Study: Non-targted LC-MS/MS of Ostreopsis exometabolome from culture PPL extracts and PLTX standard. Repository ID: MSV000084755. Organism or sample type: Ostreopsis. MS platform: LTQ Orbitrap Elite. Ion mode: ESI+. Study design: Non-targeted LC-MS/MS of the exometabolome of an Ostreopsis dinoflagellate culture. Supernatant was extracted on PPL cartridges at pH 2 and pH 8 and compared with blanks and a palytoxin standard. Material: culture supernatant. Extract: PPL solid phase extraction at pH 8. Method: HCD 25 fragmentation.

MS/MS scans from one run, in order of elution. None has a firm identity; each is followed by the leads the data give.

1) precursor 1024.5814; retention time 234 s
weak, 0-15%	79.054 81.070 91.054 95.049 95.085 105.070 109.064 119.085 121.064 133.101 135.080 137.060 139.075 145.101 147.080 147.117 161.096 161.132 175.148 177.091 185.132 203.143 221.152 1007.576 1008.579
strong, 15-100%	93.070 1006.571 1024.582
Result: Tentative composition C53H86NO18+.
Peak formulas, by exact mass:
  1024.582 precursor
  1007.576 C53H85NO17+•
  1006.571 C53H84NO17+ (loss of H2O)
  221.152 C14H21O2+
  203.143 C14H19O+
  185.132 C14H17+
  177.091 C11H13O2+
  175.148 C13H19+
  161.132 C12H17+
  161.096 C11H13O+
  147.117 C11H15+
  147.080 C10H11O+
  145.101 C11H13+
  139.075 C8H11O2+
  137.060 C8H9O2+
  135.080 C9H11O+
  121.064 C8H9O+
  119.085 C9H11+
  109.064 C7H9O+
  105.070 C8H9+
  95.085 C7H11+
  95.049 C6H7O+
  93.070 C7H9+
  91.054 C7H7+
  81.070 C6H9+
  79.054 C6H7+

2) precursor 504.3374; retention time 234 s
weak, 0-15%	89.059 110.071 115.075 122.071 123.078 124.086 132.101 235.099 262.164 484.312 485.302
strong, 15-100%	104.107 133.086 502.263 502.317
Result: Tentative composition C22H50NO11+. The call may need more than this one scan.

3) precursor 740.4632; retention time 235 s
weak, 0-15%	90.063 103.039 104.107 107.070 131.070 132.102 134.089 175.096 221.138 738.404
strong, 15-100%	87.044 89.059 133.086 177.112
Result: [M+NH4]+ of C32H66O17, probably HO-PEG16-OH, OCCOCCOCCOCCOCCOCCOCCOCCOCCOCCOCCOCCOCCOCCOCCOCCO.
Peak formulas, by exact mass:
  177.112 C8H17O4+ from *CCOCCOCCOCCO
  175.096 C8H15O4+
  131.070 C6H11O3+
  107.070 C4H11O3+ from *OCCOCCO
  103.039 C4H7O3+
  89.059 C4H9O2+ from *CCOCCO
  87.044 C4H7O2+
Structure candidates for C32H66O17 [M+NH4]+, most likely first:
  HO-PEG16-OH, OCCOCCOCCOCCOCCOCCOCCOCCOCCOCCOCCOCCOCCOCCOCCOCCO, p=0.82
  something else, p=0.18

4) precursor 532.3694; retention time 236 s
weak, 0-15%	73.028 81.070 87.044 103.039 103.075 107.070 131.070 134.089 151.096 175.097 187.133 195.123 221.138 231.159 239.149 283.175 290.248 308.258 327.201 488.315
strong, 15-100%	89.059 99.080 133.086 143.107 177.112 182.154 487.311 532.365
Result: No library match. No confident formula. Neutral losses: C2H7N to 487.311. By mass alone: 143.107 C8H15O2+, 131.070 C6H11O3+, 107.070 C4H11O3+, 103.075 C5H11O2+, 103.039 C4H7O3+, 99.080 C6H11O+, 89.059 C4H9O2+, 87.044 C4H7O2+, 81.070 C6H9+. Commonly read as 89.059 (polyethylene glycol unit), though other structures fit.

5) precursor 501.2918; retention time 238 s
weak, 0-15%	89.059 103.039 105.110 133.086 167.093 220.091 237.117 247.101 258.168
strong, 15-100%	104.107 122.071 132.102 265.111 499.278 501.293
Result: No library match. No confident formula. By mass alone: 132.102 C6H14NO2+, 122.071 C6H8N3+, 104.107 C5H14NO+, 103.039 C4H7O3+, 89.059 C4H9O2+. Commonly read as 104.107 (choline), though other structures fit.

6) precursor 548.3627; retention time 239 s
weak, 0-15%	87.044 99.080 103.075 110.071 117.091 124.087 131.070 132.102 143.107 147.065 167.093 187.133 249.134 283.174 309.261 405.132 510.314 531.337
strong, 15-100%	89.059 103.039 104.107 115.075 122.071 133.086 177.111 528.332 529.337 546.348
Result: Ion C24H54NO12+, likely [M+NH4]+ of C24H50O12; structure open.
Peak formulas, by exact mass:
  531.337 C24H51O12+ (loss of NH3)
  283.174 C12H27O7+
  187.133 C10H19O3+
  177.111 C8H17O4+
  167.093 C9H13NO2+•
  147.065 C6H11O4+
  143.107 C8H15O2+
  131.070 C6H11O3+
  117.091 C6H13O2+
  115.075 C6H11O2+
  103.075 C5H11O2+
  103.039 C4H7O3+
  99.080 C6H11O+
  89.059 C4H9O2+
  87.044 C4H7O2+

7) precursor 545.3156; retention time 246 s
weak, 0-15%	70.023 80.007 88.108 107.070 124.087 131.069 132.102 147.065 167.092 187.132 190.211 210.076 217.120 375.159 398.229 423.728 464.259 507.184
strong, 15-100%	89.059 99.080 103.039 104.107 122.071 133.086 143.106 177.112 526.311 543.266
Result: Tentative composition C24H49O13+.
Peak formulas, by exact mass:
  187.132 C10H19O3+
  177.112 C8H17O4+
  147.065 C6H11O4+
  143.106 C8H15O2+
  131.069 C6H11O3+
  107.070 C4H11O3+
  103.039 C4H7O3+
  99.080 C6H11O+
  89.059 C4H9O2+
Structure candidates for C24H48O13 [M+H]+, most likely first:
  O=CCOCCOCCOCCOCCOCCOCCOCCOCCOCCOCCOCCO, p=0.14
  COCCOCCOCCOCCOCCOCCOCCOCCOCCOCCOCCC(=O)O, p=0.06
  COC(=O)CCOCCOCCOCCOCCOCCOCCOCCOCCOCCOCCO, p=0.04
  something else, p=0.76

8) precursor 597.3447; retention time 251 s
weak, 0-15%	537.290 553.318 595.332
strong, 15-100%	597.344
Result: Tentative composition C26H54NaO13+. This ion alone may not settle the call.

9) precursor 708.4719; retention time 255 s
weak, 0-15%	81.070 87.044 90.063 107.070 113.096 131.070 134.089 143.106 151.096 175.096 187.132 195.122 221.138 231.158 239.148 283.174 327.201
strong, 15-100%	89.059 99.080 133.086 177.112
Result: Ion C32H70NO15+, likely [M+NH4]+ of C32H66O15; structure open. Likely class: Organooxygen compounds.
Peak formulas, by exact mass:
  327.201 C14H31O8+
  283.174 C12H27O7+
  239.148 C10H23O6+
  221.138 C10H21O5+
  195.122 C8H19O5+
  187.132 C10H19O3+
  177.112 C8H17O4+
  175.096 C8H15O4+
  143.106 C8H15O2+
  131.070 C6H11O3+
  107.070 C4H11O3+
  99.080 C6H11O+
  89.059 C4H9O2+
  87.044 C4H7O2+
Structure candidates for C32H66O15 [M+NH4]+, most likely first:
  CCCCOCCOCCOCCOCCOCCOCCOCCOCCOCCOCCOCCOCCOCCOCCO, p=0.33
  something else, p=0.67

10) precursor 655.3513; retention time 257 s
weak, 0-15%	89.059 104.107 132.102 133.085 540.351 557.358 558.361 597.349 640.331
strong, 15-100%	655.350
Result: Tentative composition C28H56NaO15+. This ion alone may not settle the call.

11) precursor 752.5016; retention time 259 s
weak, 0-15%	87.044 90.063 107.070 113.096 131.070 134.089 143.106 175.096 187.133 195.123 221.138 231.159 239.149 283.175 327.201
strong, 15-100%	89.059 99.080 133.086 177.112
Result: Tentative composition C34H74NO16+.
Peak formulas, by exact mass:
  327.201 C14H31O8+
  283.175 C12H27O7+
  239.149 C10H23O6+
  221.138 C10H21O5+
  187.133 C10H19O3+
  177.112 C8H17O4+
  175.096 C8H15O4+
  143.106 C8H15O2+
  131.070 C6H11O3+
  107.070 C4H11O3+
  99.080 C6H11O+
  89.059 C4H9O2+
  87.044 C4H7O2+
Structure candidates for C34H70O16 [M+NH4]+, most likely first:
  CCCCOCCOCCOCCOCCOCCOCCOCCOCCOCCOCCOCCOCCOCCOCCOCCO, p=0.05
  OCCOCCOCCOCCOCCOCCOCCOCCCCCCOCCOCCOCCOCCOCCOCCOCCO (in silico), p=0.05
  something else, p=0.90

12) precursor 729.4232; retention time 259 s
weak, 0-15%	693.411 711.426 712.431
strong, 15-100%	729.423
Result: Composition C32H66NaO16+; not identified further. This ion alone may not settle the call.

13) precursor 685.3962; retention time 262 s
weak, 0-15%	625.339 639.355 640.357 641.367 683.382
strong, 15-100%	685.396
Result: Ion C30H62NaO15+, likely [M+Na]+ of C30H62O15; structure open. This ion alone may not settle the call.
Peak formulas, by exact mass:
  685.396 precursor
  641.367 C28H58NaO14+ (loss of C2H4O)
  639.355 C28H56NaO14+ (loss of C2H6O)
  625.339 C27H54NaO14+ (loss of C3H8O)

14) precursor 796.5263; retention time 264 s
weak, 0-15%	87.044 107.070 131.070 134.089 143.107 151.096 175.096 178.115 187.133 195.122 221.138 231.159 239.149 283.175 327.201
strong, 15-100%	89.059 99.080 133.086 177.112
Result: Tentative composition C36H78NO17+.
Peak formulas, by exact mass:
  327.201 C14H31O8+
  283.175 C12H27O7+
  239.149 C10H23O6+
  221.138 C10H21O5+
  187.133 C10H19O3+
  177.112 C8H17O4+
  175.096 C8H15O4+
  143.107 C8H15O2+
  131.070 C6H11O3+
  99.080 C6H11O+
  89.059 C4H9O2+
  87.044 C4H7O2+

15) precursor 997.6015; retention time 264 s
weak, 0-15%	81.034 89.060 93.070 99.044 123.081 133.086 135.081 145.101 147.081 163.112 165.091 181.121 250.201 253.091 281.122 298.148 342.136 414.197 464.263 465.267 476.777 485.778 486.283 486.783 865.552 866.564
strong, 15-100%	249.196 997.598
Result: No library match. No confident formula. By mass alone: 165.091 C10H13O2+, 163.112 C11H15O+, 145.101 C11H13+, 135.081 C9H11O+, 123.081 C8H11O+, 99.044 C5H7O2+, 93.070 C7H9+, 89.060 C4H9O2+, 81.034 C5H5O+.

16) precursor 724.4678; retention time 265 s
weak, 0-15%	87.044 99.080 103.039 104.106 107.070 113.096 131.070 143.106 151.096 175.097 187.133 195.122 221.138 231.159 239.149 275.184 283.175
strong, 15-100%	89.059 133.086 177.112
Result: Tentative composition C32H70NO16+.
Peak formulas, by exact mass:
  275.184 C14H27O5+
  239.149 C10H23O6+
  231.159 C12H23O4+
  221.138 C10H21O5+
  195.122 C8H19O5+
  187.133 C10H19O3+
  177.112 C8H17O4+
  151.096 C6H15O4+
  143.106 C8H15O2+
  131.070 C6H11O3+
  107.070 C4H11O3+
  99.080 C6H11O+
  89.059 C4H9O2+
  87.044 C4H7O2+
Structure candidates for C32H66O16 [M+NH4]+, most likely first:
  OCCOCCOCCOCCOCCOCCOCCOCCCCOCCOCCOCCOCCOCCOCCOCCO (in silico), p=0.16
  something else, p=0.84

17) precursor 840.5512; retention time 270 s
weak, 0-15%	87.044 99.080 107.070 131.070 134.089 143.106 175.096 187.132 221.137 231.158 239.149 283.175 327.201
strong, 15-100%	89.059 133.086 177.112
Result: Tentative composition C38H82NO18+.
Peak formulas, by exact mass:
  283.175 C12H27O7+
  239.149 C10H23O6+
  187.132 C10H19O3+
  177.112 C8H17O4+
  175.096 C8H15O4+
  143.106 C8H15O2+
  131.070 C6H11O3+
  107.070 C4H11O3+
  99.080 C6H11O+
  89.059 C4H9O2+
  87.044 C4H7O2+

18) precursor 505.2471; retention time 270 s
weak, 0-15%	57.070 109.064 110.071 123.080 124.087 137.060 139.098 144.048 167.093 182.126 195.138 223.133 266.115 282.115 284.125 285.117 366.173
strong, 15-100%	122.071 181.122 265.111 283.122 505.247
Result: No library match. Tentative formulas, best first: C25H37N4O5S+ 0.18. By mass alone: 124.087 C6H10N3+, 122.071 C6H8N3+, 110.071 C5H8N3+.

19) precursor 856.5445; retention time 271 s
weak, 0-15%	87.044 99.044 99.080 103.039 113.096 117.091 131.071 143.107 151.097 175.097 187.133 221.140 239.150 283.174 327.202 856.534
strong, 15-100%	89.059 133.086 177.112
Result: Tentative composition C38H82NO19+. Likely class: Organooxygen compounds.
Peak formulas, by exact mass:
  327.202 C14H31O8+
  283.174 C12H27O7+
  239.150 C10H23O6+
  187.133 C10H19O3+
  177.112 C8H17O4+
  175.097 C8H15O4+
  151.097 C6H15O4+
  143.107 C8H15O2+
  131.071 C6H11O3+
  103.039 C4H7O3+
  99.080 C6H11O+
  89.059 C4H9O2+
  87.044 C4H7O2+
Structure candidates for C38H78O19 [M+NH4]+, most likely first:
  CCC(CO)(COCCOCCOCCOCCOCCOCCOCCOCCO)COCCOCCOCCOCCOCCOCCOCCOCCO (in silico), p=0.08
  OCCOCCOCCOCCOCCOCCOCCOCCOCCCCOCCOCCOCCOCCOCCOCCOCCOCCOCCO, p=0.04
  something else, p=0.88
